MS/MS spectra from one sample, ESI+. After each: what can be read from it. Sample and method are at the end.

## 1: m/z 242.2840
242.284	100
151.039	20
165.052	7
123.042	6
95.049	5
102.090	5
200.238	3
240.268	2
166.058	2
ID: Best ion formula, uncertain: C16H36N+. Eluted at 128 s.

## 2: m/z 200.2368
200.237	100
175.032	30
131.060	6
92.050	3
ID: Best ion formula, uncertain: C13H30N+. Eluted at 129 s.

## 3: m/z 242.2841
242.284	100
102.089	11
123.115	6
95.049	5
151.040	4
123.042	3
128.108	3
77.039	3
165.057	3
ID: Best ion formula, uncertain: C16H36N+. Eluted at 160 s.

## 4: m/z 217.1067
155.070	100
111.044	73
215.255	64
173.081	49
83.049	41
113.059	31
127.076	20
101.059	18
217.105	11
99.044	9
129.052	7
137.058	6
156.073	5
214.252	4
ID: Tentatively Lactone G (AA-DEG), O=C1CCCCC(=O)OCCOCCO1 (C10H16O5, [M+H]+). Eluted at 210 s.
Ranked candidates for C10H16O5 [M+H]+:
59% Lactone G (AA-DEG), O=C1CCCCC(=O)OCCOCCO1
41% not listed
Assigned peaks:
83.049 = C5H7O+
99.044 = C5H7O2+
101.059 = C5H9O2+
111.044 = C6H7O2+
113.059 = C6H9O2+
127.076 = C7H11O2+
155.070 = C8H11O3+
173.081 = C8H13O4+
217.105 = precursor

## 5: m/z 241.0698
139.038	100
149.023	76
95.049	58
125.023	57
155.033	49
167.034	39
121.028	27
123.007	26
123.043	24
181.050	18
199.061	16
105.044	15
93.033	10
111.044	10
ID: Small ions: 139.038 C7H7O3+, 125.023 C6H5O3+, 123.043 C7H7O2+, 111.044 C6H7O2+, 105.044 C6H5N2+, 95.049 C6H7O+, 93.033 C6H5O+. Candidate ion formulas, none certain: C11H13O6+ (score 0.30, explains 77%). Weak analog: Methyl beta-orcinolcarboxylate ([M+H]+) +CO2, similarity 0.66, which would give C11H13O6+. Eluted at 225 s.

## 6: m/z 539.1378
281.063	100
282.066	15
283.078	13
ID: Candidate ion formulas, none certain: C22H28NaO14+ (score 0.63, explains 96%). If right, neutral C22H28O14, [M+Na]+. If C22H28NaO14+: main product ions: 283.078 C11H16NaO7+, 281.063 C11H14NaO7+. Eluted at 226 s.

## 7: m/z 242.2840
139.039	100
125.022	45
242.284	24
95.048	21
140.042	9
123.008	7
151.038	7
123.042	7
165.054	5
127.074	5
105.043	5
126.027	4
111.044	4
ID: Best ion formula, uncertain: C16H36N+. This spectrum alone may not be enough to confirm it. Much of the strong signal is not assigned to this ion. Eluted at 229 s.

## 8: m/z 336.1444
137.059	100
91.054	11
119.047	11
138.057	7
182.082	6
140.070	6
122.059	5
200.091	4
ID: Best ion formula, uncertain: C17H22NO6+. Eluted at 231 s.
Assigned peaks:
91.054 = C7H7+
122.059 = C7H8NO+
137.059 = C8H9O2+
140.070 = C7H10NO2+
200.091 = C9H14NO4+

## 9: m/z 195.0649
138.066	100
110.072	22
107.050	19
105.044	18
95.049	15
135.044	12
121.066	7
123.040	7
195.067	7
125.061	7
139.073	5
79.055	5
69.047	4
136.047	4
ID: Ion formula C10H11O4+; adduct and structure open. Possibly formed in the source. Much of the strong signal is not assigned to this ion. Eluted at 243 s.

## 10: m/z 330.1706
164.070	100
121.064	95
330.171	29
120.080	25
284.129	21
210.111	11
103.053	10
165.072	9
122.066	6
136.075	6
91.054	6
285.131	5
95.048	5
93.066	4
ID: Best ion formula, uncertain: C19H24NO4+. Eluted at 249 s.
Assigned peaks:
91.054 = C7H7+
95.048 = C6H7O+
120.080 = C8H10N+
121.064 = C8H9O+
136.075 = C8H10NO+
164.070 = C9H10NO2+
210.111 = C11H16NO3+
330.171 = precursor

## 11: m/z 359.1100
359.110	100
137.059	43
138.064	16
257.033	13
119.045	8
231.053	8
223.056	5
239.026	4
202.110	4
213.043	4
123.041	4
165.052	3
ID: Unknown. Eluted at 252 s.

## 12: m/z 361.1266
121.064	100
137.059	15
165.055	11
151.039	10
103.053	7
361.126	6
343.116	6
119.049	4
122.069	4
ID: Best ion formula, uncertain: C19H21O7+. Eluted at 260 s.
Ranked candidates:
9% CC=C1C(=O)OC=C(C(=O)OC)C1CC(=O)OCCc1ccc(O)cc1 as [M+H]+ (in silico)
7% COC(=O)C1=COC2COC(O)C2C1CC(=O)OCCc1ccc(O)cc1 as [M+H-H2O]+
84% not listed
Assigned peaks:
103.053 = C8H7+
119.049 = C8H7O+
121.064 = C8H9O+
137.059 = C8H9O2+
151.039 = C8H7O3+
165.055 = C9H9O3+
343.116 = C19H19O6+
361.126 = precursor

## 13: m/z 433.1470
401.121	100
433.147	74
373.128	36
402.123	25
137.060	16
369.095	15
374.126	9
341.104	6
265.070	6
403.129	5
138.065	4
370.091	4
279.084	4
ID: Tentatively COC(=O)C1=COC(C)C(C(O)OC)C1CC(=O)OCCc1ccc(O)c(O)c1 (C20H26O9, [M+Na]+). Likely class: Phenols. Eluted at 264 s.
Ranked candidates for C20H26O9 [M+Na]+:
61% COC(=O)C1=COC(C)C(C(O)OC)C1CC(=O)OCCc1ccc(O)c(O)c1
7% COC(=O)C1C(OC)OC(OC)C2C(C)(O)C(OC(=O)c3ccccc3)CC12O
32% not listed
Assigned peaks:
137.060 = C8H9O2+
265.070 = C13H13O6+
373.128 = C20H21O7+
401.121 = C19H22NaO8+

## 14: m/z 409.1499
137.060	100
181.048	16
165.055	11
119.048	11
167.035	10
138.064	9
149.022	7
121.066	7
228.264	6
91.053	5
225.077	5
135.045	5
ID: Best ion formula, uncertain: C20H25O9+. Eluted at 265 s.
Assigned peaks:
119.048 = C8H7O+
137.060 = C8H9O2+
165.055 = C9H9O3+
181.048 = C9H9O4+

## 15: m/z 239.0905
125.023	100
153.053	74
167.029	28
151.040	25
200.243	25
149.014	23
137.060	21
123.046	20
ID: Small ions: 125.023 C6H5O3+. Candidate ion formulas, none certain: C12H15O5+ (score 0.26, explains 39%). Eluted at 268 s.

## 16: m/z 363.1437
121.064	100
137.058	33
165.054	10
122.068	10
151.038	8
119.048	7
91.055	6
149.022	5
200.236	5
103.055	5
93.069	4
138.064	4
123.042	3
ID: Best ion formula, uncertain: C19H23O7+. This spectrum alone may not be enough to confirm it. Eluted at 268 s.
Ranked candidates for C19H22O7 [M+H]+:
26% Ligstroside-aglycone, CC=C1C(O)OC=C(C(=O)OC)C1CC(=O)OCCc1ccc(O)cc1
6% COC(=O)C1=COC(C)C(C=O)C1CC(=O)OCCc1ccc(O)cc1
68% not listed
Assigned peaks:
91.055 = C7H7+
93.069 = C7H9+
119.048 = C8H7O+
121.064 = C8H9O+
137.058 = C8H9O2+
149.022 = C8H5O3+
151.038 = C8H7O3+
165.054 = C9H9O3+

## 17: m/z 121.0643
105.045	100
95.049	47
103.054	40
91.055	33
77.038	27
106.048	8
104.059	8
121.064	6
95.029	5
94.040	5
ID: Best ion formula, uncertain: C8H9O+. This spectrum alone may not be enough to confirm it. Eluted at 274 s.

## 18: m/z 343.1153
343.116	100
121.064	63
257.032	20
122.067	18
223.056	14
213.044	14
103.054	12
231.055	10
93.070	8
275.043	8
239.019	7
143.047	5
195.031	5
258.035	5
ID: Best ion formula, uncertain: C17H20NaO6+. Eluted at 274 s.
Assigned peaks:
93.070 = C7H9+
103.054 = C8H7+
121.064 = C8H9O+
143.047 = C8H8NaO+
223.056 = C9H12NaO5+
343.116 = precursor

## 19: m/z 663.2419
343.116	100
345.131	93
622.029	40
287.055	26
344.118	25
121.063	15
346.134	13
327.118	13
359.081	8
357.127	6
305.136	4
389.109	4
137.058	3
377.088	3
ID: Best ion formula, uncertain: C34H40NaO12+. Eluted at 276 s.
Assigned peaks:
287.055 = C15H11O6+
305.136 = C15H22NaO5+
327.118 = C17H20NaO5+
343.116 = C19H19O6+
345.131 = C19H21O6+
357.127 = C27H17O+

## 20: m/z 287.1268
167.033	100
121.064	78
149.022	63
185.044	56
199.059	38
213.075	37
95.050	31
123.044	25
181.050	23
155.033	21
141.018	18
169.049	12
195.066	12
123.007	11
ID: C17H19O4+; most likely C17H18O4 as [M+H]+. No structure assigned. A better scan would help confirm this. Eluted at 285 s.
Assigned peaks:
95.050 = C6H7O+
121.064 = C8H9O+
123.044 = C7H7O2+
141.018 = C6H5O4+
149.022 = C8H5O3+
155.033 = C7H7O4+
167.033 = C8H7O4+
169.049 = C8H9O4+

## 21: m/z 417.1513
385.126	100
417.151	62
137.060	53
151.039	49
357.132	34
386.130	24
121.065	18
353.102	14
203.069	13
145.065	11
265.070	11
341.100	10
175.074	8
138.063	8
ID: C20H26NaO8+; most likely C20H26O8 as [M+Na]+. No structure assigned. A better scan would help confirm this. Eluted at 286 s.
Assigned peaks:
121.065 = C8H9O+
137.060 = C8H9O2+
145.065 = C10H9O+
151.039 = C8H7O3+
175.074 = C11H11O2+
203.069 = C12H11O3+
265.070 = C13H13O6+
357.132 = C20H21O6+
385.126 = C19H22NaO7+
417.151 = precursor

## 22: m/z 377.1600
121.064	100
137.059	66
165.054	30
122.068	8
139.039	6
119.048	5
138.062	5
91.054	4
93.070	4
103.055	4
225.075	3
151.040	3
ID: C20H25O7+; most likely C20H24O7 as [M+H]+. No structure assigned. Eluted at 289 s.
Ranked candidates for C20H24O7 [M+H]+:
15% CC=C1C(OC)OC=C(C(=O)OC)C1CC(=O)OCCc1ccc(O)cc1
85% not listed
Assigned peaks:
91.054 = C7H7+
93.070 = C7H9+
119.048 = C8H7O+
121.064 = C8H9O+
137.059 = C8H9O2+
139.039 = C7H7O3+
165.054 = C9H9O3+

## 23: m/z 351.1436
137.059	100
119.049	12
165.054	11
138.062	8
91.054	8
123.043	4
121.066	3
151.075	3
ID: C18H23O7+; most likely C18H22O7 as [M+H]+. No structure assigned. Likely class: Phenols. Eluted at 291 s.
Assigned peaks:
91.054 = C7H7+
119.049 = C8H7O+
123.043 = C7H7O2+
137.059 = C8H9O2+
165.054 = C9H9O3+

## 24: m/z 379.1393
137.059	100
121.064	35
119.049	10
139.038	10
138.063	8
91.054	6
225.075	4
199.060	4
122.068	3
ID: C19H23O8+; most likely C19H22O8 as [M+H]+. No structure assigned. Eluted at 305 s.
Ranked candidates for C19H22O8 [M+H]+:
45% Oleuropein aglycone, CC=C1C(O)OC=C(C(=O)OC)C1CC(=O)OCCc1ccc(O)c(O)c1
10% 2-(3,4-Dihydroxyphenylethyl)-6-epi-elenaiate, COC(=O)C1=COC(C)C(C=O)C1CC(=O)OCCc1ccc(O)c(O)c1
4% oleuropein (aldehyde form), CC(=O)OC1=COC(C)C(C=O)C1CC(=O)OCCc1ccc(O)c(O)c1
3% COC(=O)CC1C(C(=O)OCCc2ccc(O)c(O)c2)=COC(C)C1C=O
38% not listed
Assigned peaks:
91.054 = C7H7+
119.049 = C8H7O+
121.064 = C8H9O+
137.059 = C8H9O2+
139.038 = C7H7O3+
199.060 = C9H11O5+
225.075 = C11H13O5+

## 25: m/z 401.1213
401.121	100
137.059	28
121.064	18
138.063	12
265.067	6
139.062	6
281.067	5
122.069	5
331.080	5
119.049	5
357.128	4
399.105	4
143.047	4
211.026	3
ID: C19H22NaO8+; most likely C19H22O8 as [M+Na]+. No structure assigned. Eluted at 306 s.
Ranked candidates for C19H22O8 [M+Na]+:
20% Oleuropein aglycone, CC=C1C(O)OC=C(C(=O)OC)C1CC(=O)OCCc1ccc(O)c(O)c1
13% 2-(3,4-Dihydroxyphenylethyl)-6-epi-elenaiate, COC(=O)C1=COC(C)C(C=O)C1CC(=O)OCCc1ccc(O)c(O)c1
7% CC=C(C=O)C(CC(=O)OCCc1ccc(O)c(O)c1)C(C=O)C(=O)OC
60% not listed
Assigned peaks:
119.049 = C8H7O+
121.064 = C8H9O+
137.059 = C8H9O2+
143.047 = C8H8NaO+
265.067 = C11H14NaO6+
331.080 = C17H15O7+
357.128 = C18H22NaO6+
401.121 = precursor

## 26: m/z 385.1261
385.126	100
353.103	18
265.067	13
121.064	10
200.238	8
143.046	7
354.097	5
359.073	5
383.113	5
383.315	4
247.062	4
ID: Best ion formula, uncertain: C19H22NaO7+. A better scan would help confirm this. Eluted at 310 s.

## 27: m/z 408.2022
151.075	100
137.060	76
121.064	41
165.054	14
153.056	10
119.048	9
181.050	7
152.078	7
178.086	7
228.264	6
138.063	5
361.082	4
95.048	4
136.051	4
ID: Best ion formula, uncertain: C21H30NO7+. Eluted at 310 s.
Assigned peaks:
119.048 = C8H7O+
121.064 = C8H9O+
137.060 = C8H9O2+
151.075 = C9H11O2+
153.056 = C11H7N+•
165.054 = C9H9O3+
178.086 = C10H12NO2+

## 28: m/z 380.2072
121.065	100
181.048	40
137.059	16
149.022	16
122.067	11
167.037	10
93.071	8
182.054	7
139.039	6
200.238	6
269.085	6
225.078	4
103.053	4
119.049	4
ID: Best ion formula, uncertain: C20H30NO6+. Eluted at 315 s.
Assigned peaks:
103.053 = C8H7+
121.065 = C8H9O+
137.059 = C8H9O2+
149.022 = C8H5O3+
181.048 = C9H9O4+

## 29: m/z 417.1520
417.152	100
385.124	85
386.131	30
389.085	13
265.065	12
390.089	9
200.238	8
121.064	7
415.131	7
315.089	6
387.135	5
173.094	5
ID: Best ion formula, uncertain: C20H26NaO8+. Eluted at 319 s.
Assigned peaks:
121.064 = C8H9O+
173.094 = C10H14NaO+
385.124 = C19H22NaO7+
386.131 = C19H23NaO7+•
417.152 = precursor

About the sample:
Source given for the study: food metagenome
MS platform: maXis
Study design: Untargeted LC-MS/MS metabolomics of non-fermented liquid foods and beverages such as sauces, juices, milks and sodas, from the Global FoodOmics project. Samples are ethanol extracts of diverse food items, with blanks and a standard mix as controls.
Extract: ethanol
Method: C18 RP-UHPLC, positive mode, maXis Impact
Dataset: GFOP - Food - Plate8 normalLQ
